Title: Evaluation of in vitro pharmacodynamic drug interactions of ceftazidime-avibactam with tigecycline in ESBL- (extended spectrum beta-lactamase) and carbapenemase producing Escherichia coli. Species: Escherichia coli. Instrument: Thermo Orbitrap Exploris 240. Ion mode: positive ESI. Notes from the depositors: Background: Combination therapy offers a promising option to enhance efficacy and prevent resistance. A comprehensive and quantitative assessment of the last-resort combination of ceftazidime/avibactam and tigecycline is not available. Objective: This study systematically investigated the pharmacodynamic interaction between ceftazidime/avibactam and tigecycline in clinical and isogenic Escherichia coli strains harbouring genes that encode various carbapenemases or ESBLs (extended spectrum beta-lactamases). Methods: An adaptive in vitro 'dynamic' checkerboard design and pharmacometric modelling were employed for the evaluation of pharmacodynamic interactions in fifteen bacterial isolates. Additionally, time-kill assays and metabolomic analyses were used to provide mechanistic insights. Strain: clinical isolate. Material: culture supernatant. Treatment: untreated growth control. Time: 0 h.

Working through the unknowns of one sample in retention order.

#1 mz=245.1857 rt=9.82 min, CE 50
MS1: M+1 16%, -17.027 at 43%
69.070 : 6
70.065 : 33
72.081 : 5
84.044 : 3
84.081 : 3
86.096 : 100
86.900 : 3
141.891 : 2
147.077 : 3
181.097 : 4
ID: Tentatively H-Leu-Ile-OH, CCC(C)C(NC(=O)C(N)CC(C)C)C(=O)O or a related isomer (C12H24N2O3, [M+H]+). Confidence 0.57.
Peak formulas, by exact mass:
  86.096 = C5H12N+
  72.081 = C4H10N+
  70.065 = C4H8N+
  69.070 = C5H9+

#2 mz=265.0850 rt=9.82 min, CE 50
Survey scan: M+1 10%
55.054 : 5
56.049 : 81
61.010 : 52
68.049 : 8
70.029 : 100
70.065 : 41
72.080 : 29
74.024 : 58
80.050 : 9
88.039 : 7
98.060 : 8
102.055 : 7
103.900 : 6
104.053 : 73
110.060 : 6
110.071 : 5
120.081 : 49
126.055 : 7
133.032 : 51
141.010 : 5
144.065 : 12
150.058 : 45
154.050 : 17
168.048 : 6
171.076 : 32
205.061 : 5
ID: Tentatively CSCCC(NC(=O)CC(N)C(=O)O)C(=O)O (C9H16N2O5S, [M+H]+). Confidence 0.70.
Structure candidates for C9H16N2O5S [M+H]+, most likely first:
  CSCCC(NC(=O)CC(N)C(=O)O)C(=O)O (70%)
  Asp-Met, CSCCC(NC(=O)C(N)CC(=O)O)C(=O)O (4%)
  something else (26%)
Peak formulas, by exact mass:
  171.076 = C7H11N2O3+ (loss of C2H6O2S)
  168.048 = C8H10NOS+ (loss of CH7NO4)
  154.050 = C7H8NO3+
  150.058 = C5H12NO2S+
  144.065 = C6H10NO3+
  133.032 = C5H9O2S+
  126.055 = C6H8NO2+
  120.081 = C8H10N+
  110.060 = C6H8NO+
  104.053 = C4H10NS+
  102.055 = C4H8NO2+
  98.060 = C5H8NO+
  88.039 = C3H6NO2+
  80.050 = C5H6N+
  74.024 = C2H4NO2+
  72.080 = C4H10N+
  70.065 = C4H8N+
  70.029 = C3H4NO+
  68.049 = C4H6N+
  61.010 = C2H5S+
  56.049 = C3H6N+
  55.054 = C4H7+

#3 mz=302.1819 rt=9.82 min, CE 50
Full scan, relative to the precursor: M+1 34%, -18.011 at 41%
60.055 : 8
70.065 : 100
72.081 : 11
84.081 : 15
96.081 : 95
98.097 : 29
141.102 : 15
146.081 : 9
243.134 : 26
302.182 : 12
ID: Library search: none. No formula scored well. Fragments with one fitting formula: 141.102 C7H13N2O+, 98.097 C6H12N+, 96.081 C6H10N+, 84.081 C5H10N+, 72.081 C4H10N+, 70.065 C4H8N+. Possible markers: 70.065 (proline immonium).

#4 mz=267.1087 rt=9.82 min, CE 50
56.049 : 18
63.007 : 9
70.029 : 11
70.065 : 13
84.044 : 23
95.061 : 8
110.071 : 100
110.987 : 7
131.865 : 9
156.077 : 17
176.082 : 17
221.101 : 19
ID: Tentatively O=C1CCC(C(=O)NC(Cc2cnc[nH]2)C(=O)O)N1 or a related isomer (C11H14N4O4, [M+H]+). Confidence 0.52.
Structure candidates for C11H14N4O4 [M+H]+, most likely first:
  O=C1CCC(C(=O)NC(Cc2cnc[nH]2)C(=O)O)N1 (36%)
  something else (64%)
Peak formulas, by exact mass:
  176.082 = C9H10N3O+ (loss of C2H5NO3)
  156.077 = C6H10N3O2+
  110.071 = C5H8N3+
  95.061 = C5H7N2+
  84.044 = C4H6NO+
  70.065 = C4H8N+
  70.029 = C3H4NO+
  63.007 = CH3O3+
  56.049 = C3H6N+

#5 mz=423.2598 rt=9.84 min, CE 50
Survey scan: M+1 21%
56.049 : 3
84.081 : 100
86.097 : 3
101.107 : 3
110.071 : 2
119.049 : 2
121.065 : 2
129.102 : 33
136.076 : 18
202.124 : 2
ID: C21H35N4O5+; most likely C21H34N4O5 as [M+H]+. No structure assigned. Class: Polypeptides. Confidence 1.00.
Structure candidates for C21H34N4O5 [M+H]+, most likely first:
  Lys-Tyr-Leu, CC(C)CC(NC(=O)C(Cc1ccc(O)cc1)NC(=O)C(N)CCCCN)C(=O)O (30%)
  Lys-Tyr-Ile, CCC(C)C(NC(=O)C(Cc1ccc(O)cc1)NC(=O)C(N)CCCCN)C(=O)O (14%)
  something else (56%)
Peak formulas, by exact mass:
  136.076 = C8H10NO+
  129.102 = C6H13N2O+
  84.081 = C5H10N+

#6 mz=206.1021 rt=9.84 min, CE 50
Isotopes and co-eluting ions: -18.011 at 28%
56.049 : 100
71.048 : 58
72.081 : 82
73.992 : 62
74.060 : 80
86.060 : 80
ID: Ion formula probably C8H16NO5+. Confidence 0.62.
Structure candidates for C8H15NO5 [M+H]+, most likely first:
  CC(=O)CC(=O)NC(CO)(CO)CO (10%)
  something else (90%)
Peak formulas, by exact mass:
  86.060 = C4H8NO+
  74.060 = C3H8NO+
  72.081 = C4H10N+
  56.049 = C3H6N+

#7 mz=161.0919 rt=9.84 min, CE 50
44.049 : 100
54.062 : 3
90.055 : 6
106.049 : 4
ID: C6H13N2O3+; most likely C6H12N2O3 as [M+H]+. No structure assigned. Class: Carboxylic acids and derivatives. Confidence 0.84.
Structure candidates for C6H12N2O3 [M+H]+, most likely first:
  Daminozide, CN(C)NC(=O)CCC(=O)O (14%)
  something else (86%)
Peak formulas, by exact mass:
  90.055 = C3H8NO2+ (loss of C3H5NO)
  44.049 = C2H6N+

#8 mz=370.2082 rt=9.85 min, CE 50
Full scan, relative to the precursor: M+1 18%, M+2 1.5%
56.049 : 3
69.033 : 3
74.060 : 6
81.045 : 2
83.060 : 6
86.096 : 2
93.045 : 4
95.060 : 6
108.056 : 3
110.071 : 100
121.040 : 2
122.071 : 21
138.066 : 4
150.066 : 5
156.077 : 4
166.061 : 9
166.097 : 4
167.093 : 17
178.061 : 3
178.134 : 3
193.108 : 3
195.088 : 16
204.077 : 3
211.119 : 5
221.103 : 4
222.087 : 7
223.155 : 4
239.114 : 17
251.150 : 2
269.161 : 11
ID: Tentatively CCC(C)C(NC(=O)C(Cc1cnc[nH]1)NC(=O)C(N)C(C)O)C(=O)O or a related isomer (C16H27N5O5, [M+H]+). Class: Polypeptides. Confidence 0.51.
Peak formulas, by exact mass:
  269.161 = C12H21N4O3+
  239.114 = C10H15N4O3+
  222.087 = C10H12N3O3+
  221.103 = C10H13N4O2+
  211.119 = C9H15N4O2+
  195.088 = C8H11N4O2+
  167.093 = C7H11N4O+
  166.097 = C8H12N3O+
  166.061 = C7H8N3O2+
  156.077 = C6H10N3O2+
  150.066 = C7H8N3O+
  138.066 = C6H8N3O+
  122.071 = C6H8N3+
  110.071 = C5H8N3+
  95.060 = C5H7N2+
  83.060 = C4H7N2+
  74.060 = C3H8NO+
